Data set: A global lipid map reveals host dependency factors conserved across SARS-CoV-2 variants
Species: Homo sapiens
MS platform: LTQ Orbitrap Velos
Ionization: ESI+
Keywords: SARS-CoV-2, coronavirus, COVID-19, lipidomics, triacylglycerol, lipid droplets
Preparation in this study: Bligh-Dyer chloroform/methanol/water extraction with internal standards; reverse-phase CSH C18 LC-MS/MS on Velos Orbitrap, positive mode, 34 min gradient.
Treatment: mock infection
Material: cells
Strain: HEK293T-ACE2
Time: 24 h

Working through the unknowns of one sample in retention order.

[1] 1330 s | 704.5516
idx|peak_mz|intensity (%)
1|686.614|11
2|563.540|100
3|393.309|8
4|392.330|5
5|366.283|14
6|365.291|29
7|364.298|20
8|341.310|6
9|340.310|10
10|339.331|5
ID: A weak lead: PE O-34:2, C39H76NO7P, [M+H]+. The selected precursor is its M+2 isotope peak. Estimated probability 0.57.

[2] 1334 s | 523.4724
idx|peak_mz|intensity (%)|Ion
1|523.474|100|precursor
2|239.238|16|C16H31O+
3|211.206|27|C14H27O+
4|151.148|4|C11H19+
5|137.133|11|C10H17+
6|123.117|22|C9H15+
7|111.117|11|C8H15+
8|109.101|38|C8H13+
9|97.101|18|C7H13+
10|95.086|56|C7H11+
ID: Best ion formula, uncertain: C33H63O4+.

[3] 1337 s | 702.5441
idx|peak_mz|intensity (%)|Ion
1|684.513|23|C39H73O7P+•
2|392.290|100|
3|390.272|5|
4|378.163|1|
5|364.255|76|
6|339.314|25|
7|311.230|22|
8|266.252|2|
ID: Best ion formula, uncertain: C39H77NO7P+. Likely class: Glycerophospholipids. Estimated probability 0.74.

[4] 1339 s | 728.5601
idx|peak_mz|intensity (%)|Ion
1|710.549|25|C41H77NO6P+ (loss of H2O)
2|587.557|3|
3|418.316|8|
4|392.387|30|
5|390.271|100|
6|365.319|22|C20H46O3P+
7|364.273|57|
8|362.287|3|
9|339.290|26|C21H39O3+
10|337.344|8|
ID: Likely formula C41H78NO7P ([M+H]+, ion C41H79NO7P+). Likely class: Glycerophospholipids. Estimated probability 0.77.

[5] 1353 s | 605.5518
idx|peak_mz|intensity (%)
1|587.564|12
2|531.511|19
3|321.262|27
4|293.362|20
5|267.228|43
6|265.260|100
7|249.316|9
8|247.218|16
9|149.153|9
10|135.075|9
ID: Ion formula C39H73O4+; adduct and structure open. A better scan would help confirm this. Some main peaks are unassigned, so the spectrum may be mixed.

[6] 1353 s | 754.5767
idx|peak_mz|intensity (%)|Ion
1|736.609|25|
2|735.768|3|
3|613.582|6|
4|418.273|4|C21H41NO5P+
5|391.310|48|C24H41NO3+•
6|390.259|88|
7|378.282|6|C26H36NO+
8|365.278|26|
9|364.262|100|C18H39NO4P+
10|266.322|4|
ID: Best ion formula, uncertain: C43H81NO7P+. Estimated probability 0.80.

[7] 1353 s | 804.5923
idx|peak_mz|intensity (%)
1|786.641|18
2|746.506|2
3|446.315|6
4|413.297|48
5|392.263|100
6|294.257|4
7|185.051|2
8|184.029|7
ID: A weak lead: PE 42:5, C47H84NO8P, [M+H-H2O]+. Estimated probability 0.61.

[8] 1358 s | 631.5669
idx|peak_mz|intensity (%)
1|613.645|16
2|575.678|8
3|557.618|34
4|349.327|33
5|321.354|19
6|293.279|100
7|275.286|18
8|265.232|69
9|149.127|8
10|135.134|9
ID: Best ion formula, uncertain: C41H75O4+. Some main peaks are unassigned, so the spectrum may be mixed.
